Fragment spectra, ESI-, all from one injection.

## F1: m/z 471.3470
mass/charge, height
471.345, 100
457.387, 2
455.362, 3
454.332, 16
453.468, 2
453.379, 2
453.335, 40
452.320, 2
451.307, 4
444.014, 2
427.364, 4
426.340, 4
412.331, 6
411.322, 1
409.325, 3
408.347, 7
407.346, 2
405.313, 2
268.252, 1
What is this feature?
Tentative composition C30H47O4-. Retention time: 1.4 min. CE 20.
Peak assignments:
- m/z 405.313 C29H41O- (loss of CH6O3)
- m/z 453.335 C30H45O3- (loss of H2O)
- m/z 471.345 precursor

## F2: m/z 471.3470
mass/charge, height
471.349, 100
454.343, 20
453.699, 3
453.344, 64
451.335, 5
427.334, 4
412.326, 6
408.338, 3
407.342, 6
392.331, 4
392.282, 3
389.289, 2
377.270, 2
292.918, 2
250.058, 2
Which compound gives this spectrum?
Likely formula C30H48O4 ([M-H]-, ion C30H47O4-). Retention time: 1.4 min. CE 20.

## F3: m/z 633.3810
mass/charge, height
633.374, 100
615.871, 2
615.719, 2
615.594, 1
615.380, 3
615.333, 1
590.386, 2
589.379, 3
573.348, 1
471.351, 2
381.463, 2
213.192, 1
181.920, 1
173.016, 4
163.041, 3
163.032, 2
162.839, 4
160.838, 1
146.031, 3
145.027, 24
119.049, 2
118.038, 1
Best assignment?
The ion is C39H53O7-. A better scan would help confirm this. Retention time: 1.4 min. CE 20.

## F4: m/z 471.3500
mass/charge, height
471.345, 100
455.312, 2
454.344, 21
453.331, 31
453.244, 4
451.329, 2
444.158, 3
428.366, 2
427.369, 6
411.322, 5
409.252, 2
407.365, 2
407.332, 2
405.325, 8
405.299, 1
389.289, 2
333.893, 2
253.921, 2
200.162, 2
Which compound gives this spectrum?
Tentative composition C30H47O4-. A better scan would help confirm this. Retention time: 1.4 min. CE 20.

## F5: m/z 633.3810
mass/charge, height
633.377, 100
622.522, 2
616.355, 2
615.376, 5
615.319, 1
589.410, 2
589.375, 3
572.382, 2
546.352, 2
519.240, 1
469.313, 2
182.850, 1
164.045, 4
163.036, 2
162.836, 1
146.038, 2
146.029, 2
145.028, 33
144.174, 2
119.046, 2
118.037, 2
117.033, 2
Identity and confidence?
Tentative composition C39H53O7-. Retention time: 1.5 min. CE 20.
Peak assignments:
- m/z 145.028 C9H5O2-
- m/z 633.377 precursor
Ranked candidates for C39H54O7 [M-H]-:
- 3-O-Coumaroylarjunolic acid, CC1(C)CCC2(C(=O)O)CCC3(C)C(=CCC4C5(C)CC(O)C(OC(=O)C=Cc6ccc(O)cc6)C(C)(CO)C5CCC43C)C2C1, p=14%
- not listed, p=86%

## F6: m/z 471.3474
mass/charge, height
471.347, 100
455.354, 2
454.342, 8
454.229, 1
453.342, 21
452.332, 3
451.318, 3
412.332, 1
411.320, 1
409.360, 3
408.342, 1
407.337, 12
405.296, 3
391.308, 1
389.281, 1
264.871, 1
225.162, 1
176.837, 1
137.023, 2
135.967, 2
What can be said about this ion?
The ion is C30H47O4-. A better scan would help confirm this. Retention time: 1.5 min. CE 20.

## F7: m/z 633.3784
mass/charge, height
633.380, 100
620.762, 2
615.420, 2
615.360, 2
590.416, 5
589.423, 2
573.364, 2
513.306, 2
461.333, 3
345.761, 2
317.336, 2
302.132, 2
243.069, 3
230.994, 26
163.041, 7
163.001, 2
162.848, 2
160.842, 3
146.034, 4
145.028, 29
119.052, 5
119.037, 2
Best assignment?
Tentative composition C39H53O7-. Retention time: 1.5 min. CE 20.

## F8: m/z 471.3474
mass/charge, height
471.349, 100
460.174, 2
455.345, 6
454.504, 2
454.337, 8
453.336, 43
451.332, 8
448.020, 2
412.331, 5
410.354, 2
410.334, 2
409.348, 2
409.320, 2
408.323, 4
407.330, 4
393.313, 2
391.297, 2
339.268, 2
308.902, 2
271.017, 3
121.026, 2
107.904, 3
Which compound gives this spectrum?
Likely formula C30H48O4 ([M-H]-, ion C30H47O4-). A better scan would help confirm this. Retention time: 1.5 min. CE 20.
Peak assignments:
- m/z 393.313 C28H41O- (loss of C2H6O3)
- m/z 407.330 C29H43O- (loss of CH2O2 + H2O)
- m/z 409.348 C29H45O- (loss of CH2O3)
- m/z 453.336 C30H45O3- (loss of H2O)
- m/z 471.349 precursor

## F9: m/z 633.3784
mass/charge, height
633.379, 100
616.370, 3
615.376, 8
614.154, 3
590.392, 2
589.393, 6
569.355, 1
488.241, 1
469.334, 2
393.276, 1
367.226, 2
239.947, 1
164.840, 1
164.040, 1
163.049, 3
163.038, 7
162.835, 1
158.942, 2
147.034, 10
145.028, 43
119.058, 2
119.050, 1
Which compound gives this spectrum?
The ion is C39H53O7-. A better scan would help confirm this. Retention time: 1.5 min. CE 20.

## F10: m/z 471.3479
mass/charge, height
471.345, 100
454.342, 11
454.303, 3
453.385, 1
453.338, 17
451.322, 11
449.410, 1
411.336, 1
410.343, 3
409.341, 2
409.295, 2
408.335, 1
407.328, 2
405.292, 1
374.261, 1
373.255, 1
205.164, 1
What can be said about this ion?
[M-H]- of C30H48O4; a weak lead is Pomolic acid, CC1CCC2(C(=O)O)CCC3(C)C(=CCC4C5(C)CCC(O)C(C)(C)C5CCC43C)C2C1(C)O or something close to it. Retention time: 1.5 min. CE 20.
Peak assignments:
- m/z 373.255 C27H33O- (loss of C3H14O3)
- m/z 407.328 C29H43O- (loss of CH2O2 + H2O)
- m/z 453.338 C30H45O3- (loss of H2O)
- m/z 471.345 precursor
Ranked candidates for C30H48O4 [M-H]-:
- Pomolic acid, CC1CCC2(C(=O)O)CCC3(C)C(=CCC4C5(C)CCC(O)C(C)(C)C5CCC43C)C2C1(C)O, p=24%
- Lycernuic acid A, CC12CCC3C(C)(CCC(O)C3(C)C(=O)O)C1CCC1C(=CCC3C(C)(C)C(O)CCC13C)C2, p=8%
- Siaresinol, CC1(C)CCC2(C(=O)O)CCC3(C)C(=CCC4C5(C)CCC(O)C(C)(C)C5CCC43C)C2C1O, p=4%
- CC1CCC2(C)CCC3(C)C(=CC(O)C4C5(C)CCC(O)C(C)(C(=O)O)C5CCC43C)C2C1C (in silico), p=3%
- not listed, p=61%

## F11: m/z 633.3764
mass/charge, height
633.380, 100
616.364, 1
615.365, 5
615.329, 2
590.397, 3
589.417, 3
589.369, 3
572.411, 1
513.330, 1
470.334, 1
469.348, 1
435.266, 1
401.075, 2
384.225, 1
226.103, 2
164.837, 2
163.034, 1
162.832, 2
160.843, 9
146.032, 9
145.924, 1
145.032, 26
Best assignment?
Tentative composition C39H53O7-. Retention time: 1.5 min. CE 20.

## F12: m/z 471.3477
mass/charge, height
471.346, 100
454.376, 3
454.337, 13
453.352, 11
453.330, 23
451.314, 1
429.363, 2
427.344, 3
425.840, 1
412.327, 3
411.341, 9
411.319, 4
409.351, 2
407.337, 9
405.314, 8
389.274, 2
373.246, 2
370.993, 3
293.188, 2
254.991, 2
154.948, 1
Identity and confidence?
The ion is C30H47O4-. A better scan would help confirm this. Retention time: 1.5 min. CE 20.

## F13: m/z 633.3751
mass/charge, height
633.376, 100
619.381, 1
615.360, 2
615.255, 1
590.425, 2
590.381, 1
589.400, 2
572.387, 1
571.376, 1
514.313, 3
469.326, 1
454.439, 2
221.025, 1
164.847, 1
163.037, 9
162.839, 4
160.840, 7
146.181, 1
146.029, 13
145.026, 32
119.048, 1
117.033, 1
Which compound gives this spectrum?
The ion is C39H53O7-. A better scan would help confirm this. Retention time: 1.5 min. CE 20.

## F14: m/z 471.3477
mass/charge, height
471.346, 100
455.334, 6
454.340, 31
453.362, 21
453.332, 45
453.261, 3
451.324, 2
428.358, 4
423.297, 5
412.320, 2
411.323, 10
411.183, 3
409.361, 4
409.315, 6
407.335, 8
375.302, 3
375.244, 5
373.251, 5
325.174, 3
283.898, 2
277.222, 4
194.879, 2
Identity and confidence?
The ion is C30H47O4-. Retention time: 1.5 min. CE 20.

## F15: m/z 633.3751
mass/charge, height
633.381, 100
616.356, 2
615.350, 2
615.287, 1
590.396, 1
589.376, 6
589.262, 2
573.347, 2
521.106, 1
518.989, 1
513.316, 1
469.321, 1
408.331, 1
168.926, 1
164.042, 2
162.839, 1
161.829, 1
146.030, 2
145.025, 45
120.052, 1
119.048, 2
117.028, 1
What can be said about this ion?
The ion is C39H53O7-. A better scan would help confirm this. Retention time: 1.5 min. CE 20.

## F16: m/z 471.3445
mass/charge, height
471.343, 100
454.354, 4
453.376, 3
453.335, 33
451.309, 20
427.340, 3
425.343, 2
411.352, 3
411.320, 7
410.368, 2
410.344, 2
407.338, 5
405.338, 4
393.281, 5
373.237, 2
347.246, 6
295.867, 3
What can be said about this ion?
Tentative composition C30H47O4-. A better scan would help confirm this. Retention time: 1.5 min. CE 20.
Peak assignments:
- m/z 373.237 C23H33O4- (loss of C7H14)
- m/z 393.281 C27H37O2- (loss of C3H10O2)
- m/z 405.338 C26H45O3- (loss of C4H2O)
- m/z 425.343 C29H45O2- (loss of CH2O2)
- m/z 453.335 C30H45O3- (loss of H2O)
- m/z 471.343 precursor

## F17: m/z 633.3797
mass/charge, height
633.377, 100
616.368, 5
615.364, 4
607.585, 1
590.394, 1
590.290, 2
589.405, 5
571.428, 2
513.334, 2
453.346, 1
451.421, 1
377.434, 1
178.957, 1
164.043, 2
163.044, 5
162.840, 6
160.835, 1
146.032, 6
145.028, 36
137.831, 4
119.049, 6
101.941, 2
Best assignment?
Likely formula C39H54O7 ([M-H]-, ion C39H53O7-). Retention time: 1.5 min. CE 20.

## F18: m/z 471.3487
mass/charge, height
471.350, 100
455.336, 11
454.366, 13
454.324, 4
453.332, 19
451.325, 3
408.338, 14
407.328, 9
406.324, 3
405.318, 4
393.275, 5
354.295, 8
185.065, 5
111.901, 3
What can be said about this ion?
Tentative composition C30H47O4-. Retention time: 1.5 min. CE 20.

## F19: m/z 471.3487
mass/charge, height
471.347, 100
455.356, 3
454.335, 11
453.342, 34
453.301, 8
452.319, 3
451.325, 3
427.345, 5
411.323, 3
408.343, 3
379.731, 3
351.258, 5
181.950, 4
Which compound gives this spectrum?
Tentative composition C30H47O4-. Retention time: 1.5 min. CE 20.

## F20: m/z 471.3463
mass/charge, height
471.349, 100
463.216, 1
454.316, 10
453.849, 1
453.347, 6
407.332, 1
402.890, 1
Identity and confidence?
Tentative composition C30H47O4-. A better scan would help confirm this. Retention time: 1.6 min. CE 20.

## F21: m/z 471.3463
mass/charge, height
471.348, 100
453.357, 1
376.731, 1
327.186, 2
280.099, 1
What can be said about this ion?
Tentative composition C30H47O4-. A better scan would help confirm this. Retention time: 1.6 min. CE 20.

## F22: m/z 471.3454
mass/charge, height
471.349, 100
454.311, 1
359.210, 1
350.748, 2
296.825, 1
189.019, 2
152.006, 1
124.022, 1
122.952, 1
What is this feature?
Tentative composition C30H47O4-. A better scan would help confirm this. Retention time: 1.6 min. CE 20.

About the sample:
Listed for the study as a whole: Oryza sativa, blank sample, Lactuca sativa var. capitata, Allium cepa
MS platform: Waters Xevo G2 Q-Tof
Sample metadata: organism: Fragaria x ananassa; tissue: calyx
Title: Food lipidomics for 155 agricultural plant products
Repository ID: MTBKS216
